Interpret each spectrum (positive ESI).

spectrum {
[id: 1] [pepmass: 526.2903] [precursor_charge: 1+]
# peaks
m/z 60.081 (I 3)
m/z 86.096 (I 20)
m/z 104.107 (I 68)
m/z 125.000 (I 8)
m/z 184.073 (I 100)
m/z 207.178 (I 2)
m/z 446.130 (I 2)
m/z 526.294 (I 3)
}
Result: Low-mass fragments fit 104.107 C5H14NO+, 86.096 C5H12N+. Candidate ion formulas, none certain: C27H45NO7P+ 0.22. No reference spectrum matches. tR 4.6 min.

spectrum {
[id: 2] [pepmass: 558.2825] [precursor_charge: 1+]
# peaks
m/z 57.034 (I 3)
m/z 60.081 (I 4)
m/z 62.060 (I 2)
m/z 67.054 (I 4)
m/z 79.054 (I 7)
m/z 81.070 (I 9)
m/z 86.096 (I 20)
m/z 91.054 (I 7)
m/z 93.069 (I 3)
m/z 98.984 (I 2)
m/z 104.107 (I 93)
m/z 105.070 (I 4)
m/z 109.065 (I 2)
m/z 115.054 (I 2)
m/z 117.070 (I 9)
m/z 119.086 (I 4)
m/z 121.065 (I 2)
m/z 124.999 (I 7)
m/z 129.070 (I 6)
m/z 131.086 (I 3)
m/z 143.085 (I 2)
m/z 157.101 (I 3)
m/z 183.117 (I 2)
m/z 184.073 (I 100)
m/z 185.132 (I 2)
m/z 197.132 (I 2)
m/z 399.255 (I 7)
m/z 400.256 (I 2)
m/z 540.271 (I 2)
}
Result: Candidate ion formulas, none certain: C34H40NO6+ 0.59. Assuming C34H40NO6+: fragments: 129.070 C10H9+, 117.070 C9H9+, 104.107 C5H14NO+, 91.054 C7H7+, 86.096 C5H12N+, 81.070 C6H9+, 79.054 C6H7+. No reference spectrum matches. tR 4.5 min.

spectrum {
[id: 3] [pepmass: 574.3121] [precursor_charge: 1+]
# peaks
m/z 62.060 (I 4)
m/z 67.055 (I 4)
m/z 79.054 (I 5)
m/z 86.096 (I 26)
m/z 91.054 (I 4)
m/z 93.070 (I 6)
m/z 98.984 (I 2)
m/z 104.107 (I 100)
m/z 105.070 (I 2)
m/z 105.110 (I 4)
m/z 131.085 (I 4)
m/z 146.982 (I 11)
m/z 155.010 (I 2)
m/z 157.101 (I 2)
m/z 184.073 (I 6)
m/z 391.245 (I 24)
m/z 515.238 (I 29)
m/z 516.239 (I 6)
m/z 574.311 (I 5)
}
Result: Tentatively the lipid LPC 18:2;O2 (C26H50NO9P, [M+Na]+). Confidence 0.77. tR 4.4 min.
Fragment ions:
- 574.311: precursor
- 515.238: C23H41NaO9P+ (loss of C3H9N)
- 391.245: C21H36NaO5+
- 146.982: C2H5NaO4P+
- 104.107: C5H14NO+
- 93.070: C7H9+
- 91.054: C7H7+
- 86.096: C5H12N+
- 79.054: C6H7+

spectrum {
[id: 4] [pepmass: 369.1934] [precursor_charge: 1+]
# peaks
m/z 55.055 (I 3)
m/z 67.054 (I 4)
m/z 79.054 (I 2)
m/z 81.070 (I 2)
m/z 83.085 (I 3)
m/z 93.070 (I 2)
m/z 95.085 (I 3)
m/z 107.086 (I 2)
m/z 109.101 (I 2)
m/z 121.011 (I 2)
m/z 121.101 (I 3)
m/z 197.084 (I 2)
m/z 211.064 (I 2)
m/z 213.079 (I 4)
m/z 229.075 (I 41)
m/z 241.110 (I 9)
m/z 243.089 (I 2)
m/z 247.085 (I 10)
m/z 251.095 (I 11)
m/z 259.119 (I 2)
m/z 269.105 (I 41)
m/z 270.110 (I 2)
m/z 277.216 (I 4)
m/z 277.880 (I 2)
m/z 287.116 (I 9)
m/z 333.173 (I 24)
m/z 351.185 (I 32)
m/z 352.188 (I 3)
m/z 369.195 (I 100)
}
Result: Mass differences fit 2 H2O to 333.173. Low-mass fragments fit 121.101 C9H13+, 109.101 C8H13+, 107.086 C8H11+, 95.085 C7H11+, 93.070 C7H9+, 83.085 C6H11+, 81.070 C6H9+, 67.054 C5H7+, 55.055 C4H7+. Candidate ion formulas, none certain: C16H35O5P2+ 0.12. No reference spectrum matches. tR 4.4 min.

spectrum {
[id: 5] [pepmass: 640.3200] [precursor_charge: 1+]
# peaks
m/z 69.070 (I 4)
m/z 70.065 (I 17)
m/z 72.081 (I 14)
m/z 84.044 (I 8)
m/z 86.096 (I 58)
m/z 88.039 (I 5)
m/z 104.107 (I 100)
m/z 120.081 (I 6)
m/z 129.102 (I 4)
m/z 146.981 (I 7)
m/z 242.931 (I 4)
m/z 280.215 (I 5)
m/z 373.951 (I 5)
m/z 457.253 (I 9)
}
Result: Probably PC 22:4;O2, C30H52NO10P, as [M+Na]+. Confidence 0.72. tR 4.6 min.
Fragment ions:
- 146.981: C2H5NaO4P+
- 120.081: C8H10N+
- 104.107: C5H14NO+
- 88.039: C3H6NO2+
- 86.096: C5H12N+
- 84.044: C4H6NO+
- 72.081: C4H10N+
- 70.065: C4H8N+

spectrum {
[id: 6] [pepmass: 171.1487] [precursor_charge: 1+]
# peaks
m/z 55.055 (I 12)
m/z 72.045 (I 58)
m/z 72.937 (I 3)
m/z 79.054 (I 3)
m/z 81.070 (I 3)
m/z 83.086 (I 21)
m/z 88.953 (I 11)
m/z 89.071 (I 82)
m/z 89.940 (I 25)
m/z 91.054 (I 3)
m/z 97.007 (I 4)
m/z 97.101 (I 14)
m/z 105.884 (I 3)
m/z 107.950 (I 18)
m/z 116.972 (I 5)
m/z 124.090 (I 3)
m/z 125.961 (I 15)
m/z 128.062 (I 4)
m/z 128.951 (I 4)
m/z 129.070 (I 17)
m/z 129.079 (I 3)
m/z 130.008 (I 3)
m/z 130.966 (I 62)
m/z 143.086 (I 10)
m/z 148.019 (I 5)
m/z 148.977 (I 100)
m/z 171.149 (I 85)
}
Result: Best ion formula, uncertain: C9H19N2O+. tR 4.5 min.

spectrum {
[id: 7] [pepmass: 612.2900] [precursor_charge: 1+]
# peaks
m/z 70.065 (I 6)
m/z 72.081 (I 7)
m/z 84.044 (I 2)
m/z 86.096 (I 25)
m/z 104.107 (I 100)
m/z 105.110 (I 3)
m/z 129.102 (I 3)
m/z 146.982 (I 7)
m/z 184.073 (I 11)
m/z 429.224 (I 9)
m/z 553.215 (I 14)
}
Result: Best ion formula, uncertain: C28H48NNaO10P+. Confidence 0.66. tR 4.5 min.
Fragment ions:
- 553.215: C25H39NaO10P+ (loss of C3H9N)
- 146.982: C2H5NaO4P+
- 104.107: C5H14NO+
- 86.096: C5H12N+
- 72.081: C4H10N+
- 70.065: C4H8N+

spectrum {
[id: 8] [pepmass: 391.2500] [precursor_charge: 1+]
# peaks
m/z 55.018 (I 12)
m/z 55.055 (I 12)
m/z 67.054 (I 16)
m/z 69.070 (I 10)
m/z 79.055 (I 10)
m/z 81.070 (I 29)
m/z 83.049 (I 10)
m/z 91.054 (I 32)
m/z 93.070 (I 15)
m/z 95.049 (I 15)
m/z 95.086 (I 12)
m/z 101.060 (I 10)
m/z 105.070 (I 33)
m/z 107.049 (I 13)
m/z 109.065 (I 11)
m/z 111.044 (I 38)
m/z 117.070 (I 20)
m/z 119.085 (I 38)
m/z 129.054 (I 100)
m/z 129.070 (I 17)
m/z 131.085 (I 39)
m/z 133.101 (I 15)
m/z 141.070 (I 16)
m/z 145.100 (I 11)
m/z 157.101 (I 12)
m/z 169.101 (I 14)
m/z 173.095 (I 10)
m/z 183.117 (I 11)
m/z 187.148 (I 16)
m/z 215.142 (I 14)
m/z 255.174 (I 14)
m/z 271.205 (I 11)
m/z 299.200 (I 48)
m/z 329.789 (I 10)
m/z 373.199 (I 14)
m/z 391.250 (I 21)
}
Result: Low-mass fragments fit 169.101 C13H13+, 157.101 C12H13+, 141.070 C11H9+, 133.101 C10H13+, 131.085 C10H11+, 129.070 C10H9+, 129.054 C6H9O3+, 119.085 C9H11+, 117.070 C9H9+, 111.044 C6H7O2+, 109.065 C7H9O+, 107.049 C7H7O+, 105.070 C8H9+, 101.060 C5H9O2+, 95.086 C7H11+, 95.049 C6H7O+, 93.070 C7H9+, 91.054 C7H7+, 83.049 C5H7O+, 81.070 C6H9+, 79.055 C6H7+, 69.070 C5H9+, 67.054 C5H7+, 55.055 C4H7+, 55.018 C3H3O+. No confident formula. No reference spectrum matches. tR 4.5 min.

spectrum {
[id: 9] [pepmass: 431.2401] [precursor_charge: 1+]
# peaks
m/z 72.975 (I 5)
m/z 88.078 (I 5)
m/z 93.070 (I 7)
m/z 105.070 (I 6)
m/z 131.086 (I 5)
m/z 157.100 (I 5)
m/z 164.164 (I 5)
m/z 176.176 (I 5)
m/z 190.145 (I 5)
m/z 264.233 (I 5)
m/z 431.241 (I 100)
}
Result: Best ion formula, uncertain: C23H36NaO6+. This scan alone may not settle the call. tR 4.4 min.

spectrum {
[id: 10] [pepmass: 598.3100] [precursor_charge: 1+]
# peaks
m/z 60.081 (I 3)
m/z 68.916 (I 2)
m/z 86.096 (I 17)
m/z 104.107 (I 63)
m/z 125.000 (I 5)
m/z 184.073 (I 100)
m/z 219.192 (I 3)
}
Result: Best ion formula, uncertain: C28H50NNaO9P+. Likely class: Glycerophospholipids. This ion alone may not settle the call. Confidence 0.90. tR 4.4 min.
Fragment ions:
- 104.107: C5H14NO+
- 86.096: C5H12N+

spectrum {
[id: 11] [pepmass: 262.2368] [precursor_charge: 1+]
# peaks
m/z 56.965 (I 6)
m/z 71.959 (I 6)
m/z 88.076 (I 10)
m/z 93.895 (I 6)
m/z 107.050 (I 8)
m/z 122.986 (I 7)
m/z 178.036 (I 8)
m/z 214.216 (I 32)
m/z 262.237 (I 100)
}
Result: Best ion formula, uncertain: C14H32NO3+. Confidence 0.66. tR 4.4 min.
Fragment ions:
- 262.237: precursor
- 214.216: C13H28NO+ (loss of CH4O2)
- 88.076: C4H10NO+

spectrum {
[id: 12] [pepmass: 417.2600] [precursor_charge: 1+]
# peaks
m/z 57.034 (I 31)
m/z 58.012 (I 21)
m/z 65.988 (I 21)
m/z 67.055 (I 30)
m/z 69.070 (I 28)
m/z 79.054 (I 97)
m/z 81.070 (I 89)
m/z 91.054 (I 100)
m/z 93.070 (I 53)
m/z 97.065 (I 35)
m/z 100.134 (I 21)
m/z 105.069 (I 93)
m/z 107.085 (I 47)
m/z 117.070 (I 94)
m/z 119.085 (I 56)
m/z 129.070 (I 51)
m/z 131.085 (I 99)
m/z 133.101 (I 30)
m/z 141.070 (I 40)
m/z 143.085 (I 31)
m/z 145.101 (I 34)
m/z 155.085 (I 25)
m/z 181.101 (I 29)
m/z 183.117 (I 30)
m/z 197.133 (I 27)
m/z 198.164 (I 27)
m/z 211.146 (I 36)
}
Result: Best ion formula, uncertain: C23H38NaO5+. Confidence 0.56. tR 4.5 min.
Fragment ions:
- 197.133: C15H17+
- 183.117: C14H15+
- 181.101: C14H13+
- 155.085: C12H11+
- 145.101: C11H13+
- 143.085: C11H11+
- 141.070: C11H9+
- 133.101: C10H13+
- 131.085: C10H11+
- 129.070: C10H9+
- 119.085: C9H11+
- 117.070: C9H9+
- 107.085: C8H11+
- 105.069: C8H9+
- 97.065: C6H9O+
- 93.070: C7H9+
- 91.054: C7H7+
- 81.070: C6H9+
- 79.054: C6H7+
- 69.070: C5H9+
- 67.055: C5H7+
- 57.034: C3H5O+

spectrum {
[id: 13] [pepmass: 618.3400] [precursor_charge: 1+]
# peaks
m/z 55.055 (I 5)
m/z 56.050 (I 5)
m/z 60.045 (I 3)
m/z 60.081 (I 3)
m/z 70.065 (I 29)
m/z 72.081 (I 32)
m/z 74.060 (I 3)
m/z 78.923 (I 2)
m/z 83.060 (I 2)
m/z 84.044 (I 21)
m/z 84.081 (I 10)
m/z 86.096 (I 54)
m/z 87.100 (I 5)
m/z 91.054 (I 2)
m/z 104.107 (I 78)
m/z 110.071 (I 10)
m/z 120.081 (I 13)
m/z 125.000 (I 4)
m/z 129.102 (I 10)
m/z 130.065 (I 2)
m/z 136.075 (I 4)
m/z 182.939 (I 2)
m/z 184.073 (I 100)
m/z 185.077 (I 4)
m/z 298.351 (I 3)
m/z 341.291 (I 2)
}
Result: Low-mass fragments fit 129.102 C6H13N2O+, 120.081 C8H10N+, 110.071 C5H8N3+, 104.107 C5H14NO+, 86.096 C5H12N+, 84.081 C5H10N+, 84.044 C4H6NO+, 72.081 C4H10N+, 70.065 C4H8N+, 55.055 C4H7+. No confident formula. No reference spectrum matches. tR 4.5 min.

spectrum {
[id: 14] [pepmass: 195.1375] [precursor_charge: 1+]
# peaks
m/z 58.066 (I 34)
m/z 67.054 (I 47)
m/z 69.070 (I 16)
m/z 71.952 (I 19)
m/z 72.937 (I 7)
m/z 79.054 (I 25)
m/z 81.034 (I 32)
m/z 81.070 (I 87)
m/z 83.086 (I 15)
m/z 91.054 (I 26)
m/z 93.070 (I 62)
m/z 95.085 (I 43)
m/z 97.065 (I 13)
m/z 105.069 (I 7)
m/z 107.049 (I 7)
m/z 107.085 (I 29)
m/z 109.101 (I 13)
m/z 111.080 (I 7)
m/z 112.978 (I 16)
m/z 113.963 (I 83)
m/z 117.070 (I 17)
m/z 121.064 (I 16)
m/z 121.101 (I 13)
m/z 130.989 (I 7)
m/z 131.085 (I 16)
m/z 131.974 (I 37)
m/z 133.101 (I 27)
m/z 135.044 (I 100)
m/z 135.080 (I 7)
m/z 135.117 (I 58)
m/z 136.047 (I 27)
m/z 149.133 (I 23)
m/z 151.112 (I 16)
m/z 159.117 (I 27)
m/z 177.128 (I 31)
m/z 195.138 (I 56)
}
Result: Composition C12H19O2+; not identified further. Confidence 1.00. tR 4.4 min.
Fragment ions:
- 195.138: precursor
- 177.128: C12H17O+ (loss of H2O)
- 159.117: C12H15+ (loss of 2 H2O)
- 151.112: C10H15O+ (loss of C2H4O)
- 149.133: C11H17+ (loss of CH2O2)
- 135.117: C10H15+ (loss of C2H4O2)
- 135.080: C9H11O+ (loss of C3H8O)
- 133.101: C10H13+ (loss of C2H6O2)
- 131.085: C10H11+ (loss of C2H8O2)
- 121.101: C9H13+ (loss of C3H6O2)
- 121.064: C8H9O+ (loss of C4H10O)
- 117.070: C9H9+ (loss of C3H10O2)
- 111.080: C7H11O+ (loss of C5H8O)
- 109.101: C8H13+ (loss of C4H6O2)
- 107.085: C8H11+ (loss of C4H8O2)
- 107.049: C7H7O+ (loss of C5H12O)
- 105.069: C8H9+ (loss of C4H10O2)
- 97.065: C6H9O+ (loss of C6H10O)
- 95.085: C7H11+
- 93.070: C7H9+
- 91.054: C7H7+
- 83.086: C6H11+
- 81.070: C6H9+
- 81.034: C5H5O+
- 79.054: C6H7+
- 69.070: C5H9+
- 67.054: C5H7+

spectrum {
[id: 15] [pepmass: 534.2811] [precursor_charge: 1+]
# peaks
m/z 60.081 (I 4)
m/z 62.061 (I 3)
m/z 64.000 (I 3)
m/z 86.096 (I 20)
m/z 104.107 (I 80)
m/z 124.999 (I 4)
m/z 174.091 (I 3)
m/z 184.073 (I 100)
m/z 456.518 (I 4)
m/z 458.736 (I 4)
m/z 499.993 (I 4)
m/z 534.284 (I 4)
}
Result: Candidate ion formulas, none certain: C25H45NO9P+ 0.74; C30H41NNaO6+ 0.11. Top candidate: [M+H]+ of C25H44NO9P. Assuming C25H45NO9P+: peaks explained: 184.073 C5H15NO4P+, 124.999 C2H6O4P+, 104.107 C5H14NO+, 86.096 C5H12N+. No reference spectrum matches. tR 4.4 min.

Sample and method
Organism: Mus musculus
Acquired on: Q Exactive
Preparation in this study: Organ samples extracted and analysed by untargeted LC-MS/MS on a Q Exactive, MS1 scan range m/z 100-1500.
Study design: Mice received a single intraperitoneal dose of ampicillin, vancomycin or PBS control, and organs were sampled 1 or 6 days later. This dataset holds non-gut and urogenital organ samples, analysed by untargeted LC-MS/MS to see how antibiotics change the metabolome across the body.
Material: heart
Sex: female
Study: ABX 3D Mouse Plates 22-28
